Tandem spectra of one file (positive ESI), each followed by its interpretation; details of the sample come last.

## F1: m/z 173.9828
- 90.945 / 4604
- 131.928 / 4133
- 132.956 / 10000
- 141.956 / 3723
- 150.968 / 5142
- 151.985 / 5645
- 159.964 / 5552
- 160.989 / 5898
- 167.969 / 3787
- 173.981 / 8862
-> Reads as inorganic or metal-containing ion. This scan alone may not settle the call. Confidence 0.78. Eluted at 14.8 min.

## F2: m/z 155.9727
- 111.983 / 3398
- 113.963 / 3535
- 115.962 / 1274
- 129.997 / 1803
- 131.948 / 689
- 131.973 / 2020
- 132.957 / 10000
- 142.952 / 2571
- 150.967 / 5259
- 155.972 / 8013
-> Reads as inorganic or metal-containing ion. Confidence 0.80. Eluted at 14.8 min.

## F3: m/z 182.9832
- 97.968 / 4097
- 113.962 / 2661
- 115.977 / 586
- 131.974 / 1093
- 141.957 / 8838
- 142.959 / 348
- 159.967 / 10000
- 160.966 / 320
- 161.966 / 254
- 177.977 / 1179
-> Reads as inorganic or metal-containing ion. Confidence 0.80. Eluted at 14.9 min.

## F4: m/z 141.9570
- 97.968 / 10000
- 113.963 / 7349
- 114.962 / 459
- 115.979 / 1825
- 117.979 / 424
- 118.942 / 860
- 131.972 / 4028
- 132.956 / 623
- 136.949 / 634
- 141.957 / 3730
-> Reads as inorganic or metal-containing ion. Confidence 0.80. Eluted at 14.9 min.

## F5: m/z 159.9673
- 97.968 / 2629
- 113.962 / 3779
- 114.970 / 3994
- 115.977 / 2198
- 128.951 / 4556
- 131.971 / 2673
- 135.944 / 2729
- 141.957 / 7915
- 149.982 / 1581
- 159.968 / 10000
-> Reads as inorganic or metal-containing ion. Confidence 0.80. Eluted at 14.9 min.

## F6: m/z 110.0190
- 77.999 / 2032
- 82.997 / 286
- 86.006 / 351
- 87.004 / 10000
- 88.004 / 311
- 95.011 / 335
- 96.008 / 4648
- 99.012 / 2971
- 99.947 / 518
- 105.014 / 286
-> Likely magnesium adduct ion: MgC2H7O2Na+. Confidence 0.81. Eluted at 14.9 min.

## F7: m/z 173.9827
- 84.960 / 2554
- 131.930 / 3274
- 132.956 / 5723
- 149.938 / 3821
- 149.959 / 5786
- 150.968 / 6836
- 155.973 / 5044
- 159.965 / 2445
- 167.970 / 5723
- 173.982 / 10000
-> Reads as inorganic or metal-containing ion. Confidence 0.80. Eluted at 14.9 min.

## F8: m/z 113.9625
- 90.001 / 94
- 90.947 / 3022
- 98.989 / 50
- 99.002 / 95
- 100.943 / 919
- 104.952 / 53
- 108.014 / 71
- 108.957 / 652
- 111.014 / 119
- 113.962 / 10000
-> Likely iron adduct ion: FeC2H4NO+. This scan alone may not settle the call. Confidence 0.94. Eluted at 14.9 min.

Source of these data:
Species: Mus musculus
Mass spectrometer: maXis
Study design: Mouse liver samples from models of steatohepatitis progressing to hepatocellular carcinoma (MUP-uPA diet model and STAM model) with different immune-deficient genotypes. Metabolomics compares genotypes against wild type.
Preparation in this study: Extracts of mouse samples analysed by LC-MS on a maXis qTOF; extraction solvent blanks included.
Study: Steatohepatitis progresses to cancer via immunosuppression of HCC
Tags: HCC, NAFLD, NASH
